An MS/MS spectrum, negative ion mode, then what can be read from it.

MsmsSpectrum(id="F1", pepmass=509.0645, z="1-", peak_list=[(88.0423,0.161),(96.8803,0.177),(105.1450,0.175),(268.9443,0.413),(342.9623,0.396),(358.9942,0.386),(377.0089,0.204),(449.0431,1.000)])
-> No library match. Tentative formulas, best first: C18H23O13P2- 0.27. Neutral losses: C2H4O2 to 449.0431. Retention time: 183 s.

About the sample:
Sample origin: Homo sapiens
Instrument: Thermo Scientific Q Exactive Orbitrap
Sample: treatment: intracerebroventricular transplantation of allogeneic neural stem cells; material: cerebrospinal fluid; method: lipidomics negative mode; clinical group: secondary progressive multiple sclerosis; time: 1 month after transplantation; time group: FU1
Study: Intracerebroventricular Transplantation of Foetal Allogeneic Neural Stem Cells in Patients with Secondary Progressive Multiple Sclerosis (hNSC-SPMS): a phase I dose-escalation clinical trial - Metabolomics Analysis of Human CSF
